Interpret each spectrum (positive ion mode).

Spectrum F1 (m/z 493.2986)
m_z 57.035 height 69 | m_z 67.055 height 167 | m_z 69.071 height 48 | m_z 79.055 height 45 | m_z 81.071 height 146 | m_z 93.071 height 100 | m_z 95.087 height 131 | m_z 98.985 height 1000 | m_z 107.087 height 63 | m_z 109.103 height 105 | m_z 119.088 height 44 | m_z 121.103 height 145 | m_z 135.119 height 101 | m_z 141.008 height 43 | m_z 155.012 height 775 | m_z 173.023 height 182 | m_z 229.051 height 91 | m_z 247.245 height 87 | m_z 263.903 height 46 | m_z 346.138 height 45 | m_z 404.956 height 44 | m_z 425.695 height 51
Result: Small ions: 95.087 C7H11+, 81.071 C6H9+, 67.055 C5H7+. Elutes at 6.6 min.

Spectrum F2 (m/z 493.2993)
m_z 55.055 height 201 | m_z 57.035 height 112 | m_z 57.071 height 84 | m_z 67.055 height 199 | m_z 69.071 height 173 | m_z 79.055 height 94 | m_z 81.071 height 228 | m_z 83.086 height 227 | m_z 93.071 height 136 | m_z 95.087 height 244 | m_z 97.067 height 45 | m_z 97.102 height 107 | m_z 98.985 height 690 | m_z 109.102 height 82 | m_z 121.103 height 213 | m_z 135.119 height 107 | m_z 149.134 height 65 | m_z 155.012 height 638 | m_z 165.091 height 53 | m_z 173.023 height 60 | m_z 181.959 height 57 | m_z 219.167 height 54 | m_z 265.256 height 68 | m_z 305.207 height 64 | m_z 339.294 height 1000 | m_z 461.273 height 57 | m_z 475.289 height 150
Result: Mass differences fit H2O to 475.289. Small ions: 97.102 C7H13+, 83.086 C6H11+, 81.071 C6H9+, 79.055 C6H7+, 69.071 C5H9+, 67.055 C5H7+, 57.071 C4H9+, 57.035 C3H5O+, 55.055 C4H7+. Elutes at 7.8 min.

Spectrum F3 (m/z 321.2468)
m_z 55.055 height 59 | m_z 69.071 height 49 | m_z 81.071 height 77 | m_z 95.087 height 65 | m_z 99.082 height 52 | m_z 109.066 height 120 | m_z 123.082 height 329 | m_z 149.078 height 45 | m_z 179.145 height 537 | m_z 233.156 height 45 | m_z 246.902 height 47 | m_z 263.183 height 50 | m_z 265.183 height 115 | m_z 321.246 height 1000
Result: Mass differences fit C4H8 to 265.183. Small ions: 69.071 C5H9+, 55.055 C4H7+. Elutes at 7.5 min.

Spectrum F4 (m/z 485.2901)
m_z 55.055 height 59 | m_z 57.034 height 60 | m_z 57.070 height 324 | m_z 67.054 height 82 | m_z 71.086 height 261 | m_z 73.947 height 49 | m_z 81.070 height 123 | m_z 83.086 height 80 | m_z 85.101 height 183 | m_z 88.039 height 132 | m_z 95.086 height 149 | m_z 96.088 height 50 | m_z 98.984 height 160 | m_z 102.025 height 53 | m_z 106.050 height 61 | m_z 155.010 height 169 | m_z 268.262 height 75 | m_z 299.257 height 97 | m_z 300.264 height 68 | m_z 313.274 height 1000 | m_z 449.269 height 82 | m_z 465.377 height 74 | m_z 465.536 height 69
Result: A weak lead: LPG 16:0, C22H45O9P, [M+H]+. Elutes at 8.3 min.
Fragment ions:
- 449.269 = C22H42O7P+ (2 H2O lost)
- 313.274 = C19H37O3+
- 299.257 = C18H35O3+
- 155.010 = C3H8O5P+
- 98.984 = H4O4P+
- 95.086 = C7H11+
- 85.101 = C6H13+
- 83.086 = C6H11+
- 81.070 = C6H9+
- 71.086 = C5H11+
- 67.054 = C5H7+
- 57.070 = C4H9+
- 57.034 = C3H5O+
- 55.055 = C4H7+

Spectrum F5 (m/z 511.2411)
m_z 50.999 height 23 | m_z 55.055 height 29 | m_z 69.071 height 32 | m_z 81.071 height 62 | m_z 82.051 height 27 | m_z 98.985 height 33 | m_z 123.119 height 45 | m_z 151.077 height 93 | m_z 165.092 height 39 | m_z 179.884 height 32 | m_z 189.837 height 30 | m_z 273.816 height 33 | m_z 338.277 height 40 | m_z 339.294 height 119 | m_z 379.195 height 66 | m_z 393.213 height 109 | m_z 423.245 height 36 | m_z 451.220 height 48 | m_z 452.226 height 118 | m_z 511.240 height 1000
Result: Mass differences fit C2H4O2 to 451.220. Small ions: 81.071 C6H9+, 69.071 C5H9+, 55.055 C4H7+. Elutes at 7.5 min.

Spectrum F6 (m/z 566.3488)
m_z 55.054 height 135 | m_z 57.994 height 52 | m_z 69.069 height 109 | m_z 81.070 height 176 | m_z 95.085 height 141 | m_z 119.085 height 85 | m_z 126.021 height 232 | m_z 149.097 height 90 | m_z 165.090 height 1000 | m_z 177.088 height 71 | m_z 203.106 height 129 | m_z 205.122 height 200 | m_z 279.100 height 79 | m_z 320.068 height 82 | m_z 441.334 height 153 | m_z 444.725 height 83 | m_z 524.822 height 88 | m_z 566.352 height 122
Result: Small ions: 149.097 C10H13O+, 119.085 C9H11+, 95.085 C7H11+, 81.070 C6H9+, 69.069 C5H9+, 55.054 C4H7+. Elutes at 8.4 min.

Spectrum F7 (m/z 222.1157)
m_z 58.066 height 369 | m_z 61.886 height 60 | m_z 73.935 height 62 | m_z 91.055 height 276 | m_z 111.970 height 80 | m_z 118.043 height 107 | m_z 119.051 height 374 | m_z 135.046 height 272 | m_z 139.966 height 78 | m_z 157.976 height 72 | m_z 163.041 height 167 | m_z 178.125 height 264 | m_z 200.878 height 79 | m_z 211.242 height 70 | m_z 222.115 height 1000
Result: Mass differences fit CO2 to 178.125, C3H9N to 163.041. Small ions: 58.066 C3H8N+. Elutes at 7.1 min.

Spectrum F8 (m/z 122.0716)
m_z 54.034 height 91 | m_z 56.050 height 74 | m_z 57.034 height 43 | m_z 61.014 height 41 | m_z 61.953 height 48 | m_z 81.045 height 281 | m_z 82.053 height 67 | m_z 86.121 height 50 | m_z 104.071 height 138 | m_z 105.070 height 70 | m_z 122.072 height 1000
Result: Ion formula probably C6H8N3+. Elutes at 9.9 min.
Fragment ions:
- 122.072 = precursor
- 81.045 = C4H5N2+ (C2H3N lost)
- 56.050 = C3H6N+ (C3H2N2 lost)
- 54.034 = C3H4N+ (C3H4N2 lost)

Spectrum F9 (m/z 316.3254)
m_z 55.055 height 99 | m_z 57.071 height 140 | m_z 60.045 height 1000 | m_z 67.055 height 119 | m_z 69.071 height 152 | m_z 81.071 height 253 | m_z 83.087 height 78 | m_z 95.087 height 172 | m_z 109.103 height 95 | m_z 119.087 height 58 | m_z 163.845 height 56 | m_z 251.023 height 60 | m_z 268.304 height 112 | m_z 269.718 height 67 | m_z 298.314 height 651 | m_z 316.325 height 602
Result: Mass differences fit H2O to 298.314. Small ions: 95.087 C7H11+, 81.071 C6H9+, 69.071 C5H9+, 67.055 C5H7+, 60.045 C2H6NO+, 57.071 C4H9+, 55.055 C4H7+. Elutes at 7.0 min.

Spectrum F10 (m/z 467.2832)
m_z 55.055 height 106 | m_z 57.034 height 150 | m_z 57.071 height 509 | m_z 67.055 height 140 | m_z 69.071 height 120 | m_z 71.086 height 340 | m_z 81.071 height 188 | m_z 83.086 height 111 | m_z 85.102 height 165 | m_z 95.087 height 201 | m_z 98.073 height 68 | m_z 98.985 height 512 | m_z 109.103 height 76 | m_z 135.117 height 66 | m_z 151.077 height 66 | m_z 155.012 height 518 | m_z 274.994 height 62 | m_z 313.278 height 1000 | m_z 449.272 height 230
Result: Mass differences fit H2O to 449.272. Small ions: 135.117 C10H15+, 95.087 C7H11+, 85.102 C6H13+, 83.086 C6H11+, 81.071 C6H9+, 71.086 C5H11+, 69.071 C5H9+, 67.055 C5H7+, 57.071 C4H9+, 57.034 C3H5O+, 55.055 C4H7+. Elutes at 7.2 min.

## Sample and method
Organism or sample type: Mus musculus
MS platform: Q Exactive
Title: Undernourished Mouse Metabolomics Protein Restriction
